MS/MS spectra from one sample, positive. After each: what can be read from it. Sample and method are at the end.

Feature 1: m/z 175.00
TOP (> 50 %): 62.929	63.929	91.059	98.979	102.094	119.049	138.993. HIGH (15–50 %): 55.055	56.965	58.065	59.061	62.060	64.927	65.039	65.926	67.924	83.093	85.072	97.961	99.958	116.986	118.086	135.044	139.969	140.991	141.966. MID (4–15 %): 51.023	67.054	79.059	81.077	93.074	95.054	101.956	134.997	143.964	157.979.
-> Reads as inorganic or metal-containing ion. A better scan would help confirm this. Estimated probability 0.78. Retention time: 6.7 min.

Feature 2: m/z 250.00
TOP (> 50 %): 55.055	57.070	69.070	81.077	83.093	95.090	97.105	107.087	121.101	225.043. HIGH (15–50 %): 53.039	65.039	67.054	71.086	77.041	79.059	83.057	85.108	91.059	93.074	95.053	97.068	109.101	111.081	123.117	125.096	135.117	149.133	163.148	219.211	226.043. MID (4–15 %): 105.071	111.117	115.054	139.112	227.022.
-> Reads as siloxane background ion. A better scan would help confirm this. Estimated probability 0.93. Retention time: 16.3 min.

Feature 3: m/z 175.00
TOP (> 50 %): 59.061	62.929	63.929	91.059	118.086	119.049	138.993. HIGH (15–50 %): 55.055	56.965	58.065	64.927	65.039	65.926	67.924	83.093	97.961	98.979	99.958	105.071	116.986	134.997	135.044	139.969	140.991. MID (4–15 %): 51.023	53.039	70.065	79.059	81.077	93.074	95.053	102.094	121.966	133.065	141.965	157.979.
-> Reads as inorganic or metal-containing ion. A better scan would help confirm this. Estimated probability 0.78. Retention time: 7.3 min.

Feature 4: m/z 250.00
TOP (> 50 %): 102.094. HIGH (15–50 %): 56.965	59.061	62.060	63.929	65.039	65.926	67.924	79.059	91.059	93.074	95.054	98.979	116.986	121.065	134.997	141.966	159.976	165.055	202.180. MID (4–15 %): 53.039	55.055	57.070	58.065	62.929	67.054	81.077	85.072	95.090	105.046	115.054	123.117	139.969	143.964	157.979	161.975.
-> Reads as inorganic or metal-containing ion. A better scan would help confirm this. Estimated probability 0.78. Retention time: 6.5 min.

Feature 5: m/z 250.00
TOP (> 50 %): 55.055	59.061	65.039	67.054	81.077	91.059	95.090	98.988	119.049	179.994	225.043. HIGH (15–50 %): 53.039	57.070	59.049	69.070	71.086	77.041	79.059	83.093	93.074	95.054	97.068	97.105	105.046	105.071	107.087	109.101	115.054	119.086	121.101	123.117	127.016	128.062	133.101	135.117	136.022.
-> Reads as siloxane background ion. A better scan would help confirm this. Estimated probability 0.93. Retention time: 15.2 min.

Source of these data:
Mass spectrometer: Q Exactive HF-X
Run type: standard
Material: retention time index standard mix
Extract: water (water-soluble organic compounds)
Dataset: MCOH LC-Orbitrap HRMS ESI+ WSOC Dataset
Repository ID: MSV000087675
